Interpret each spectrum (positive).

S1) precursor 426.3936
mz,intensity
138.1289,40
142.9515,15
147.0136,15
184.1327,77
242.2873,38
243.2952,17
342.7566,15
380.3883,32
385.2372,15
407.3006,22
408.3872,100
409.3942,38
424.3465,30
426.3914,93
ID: Best ion formula, uncertain: C26H52NO3+. RT = 7.8 min

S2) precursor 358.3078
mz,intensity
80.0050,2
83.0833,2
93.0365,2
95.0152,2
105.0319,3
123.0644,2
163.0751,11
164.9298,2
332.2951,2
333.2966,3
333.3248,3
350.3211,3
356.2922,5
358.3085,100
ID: Composition C22H41NNaO+; not identified further. This ion alone may not settle the call. RT = 7.9 min

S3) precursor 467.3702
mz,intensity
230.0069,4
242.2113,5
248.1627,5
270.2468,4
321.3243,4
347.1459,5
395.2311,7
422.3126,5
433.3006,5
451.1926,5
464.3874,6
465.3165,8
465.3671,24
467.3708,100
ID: Precursor loses C2H7N to 422.3126. No confident formula. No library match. RT = 8.0 min

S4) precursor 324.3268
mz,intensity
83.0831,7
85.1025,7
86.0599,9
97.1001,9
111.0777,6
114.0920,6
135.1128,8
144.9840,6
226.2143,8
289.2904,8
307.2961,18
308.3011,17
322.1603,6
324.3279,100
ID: Precursor loses H2O + NH3 to 289.2904. Small ions: 114.0920 C6H12NO+, 86.0599 C4H8NO+. No confident formula. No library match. RT = 8.0 min

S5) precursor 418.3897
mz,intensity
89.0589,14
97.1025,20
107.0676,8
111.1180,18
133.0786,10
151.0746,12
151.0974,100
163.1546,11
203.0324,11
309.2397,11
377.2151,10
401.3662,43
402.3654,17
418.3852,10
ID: Small ions: 163.1546 C6H19N4O+, 89.0589 C4H9O2+. No confident formula. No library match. RT = 8.0 min

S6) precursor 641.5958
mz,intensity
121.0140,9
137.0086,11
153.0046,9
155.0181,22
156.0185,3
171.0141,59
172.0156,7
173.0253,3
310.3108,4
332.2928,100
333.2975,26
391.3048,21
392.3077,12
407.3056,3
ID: Best ion formula, uncertain: C40H78N2NaO2+. This ion alone may not settle the call. RT = 7.7 min

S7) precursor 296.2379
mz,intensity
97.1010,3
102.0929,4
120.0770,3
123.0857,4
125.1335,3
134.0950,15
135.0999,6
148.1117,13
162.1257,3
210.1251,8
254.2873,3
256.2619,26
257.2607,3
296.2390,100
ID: Small ions: 148.1117 C10H14N+, 97.1010 C7H13+. No confident formula. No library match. RT = 7.8 min

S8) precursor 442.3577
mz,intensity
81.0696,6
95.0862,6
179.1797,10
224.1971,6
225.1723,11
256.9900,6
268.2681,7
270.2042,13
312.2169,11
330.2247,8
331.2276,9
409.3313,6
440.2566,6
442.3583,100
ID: Small ions: 95.0862 C7H11+, 81.0696 C6H9+. No confident formula. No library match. RT = 7.9 min

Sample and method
Acquired on: maXis
Study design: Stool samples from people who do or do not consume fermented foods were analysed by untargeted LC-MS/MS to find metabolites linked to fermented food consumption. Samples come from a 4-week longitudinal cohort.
Run type: blank
Study: Danone fermentation study
Keywords: fecal, fermentation, fermented foods
Accession: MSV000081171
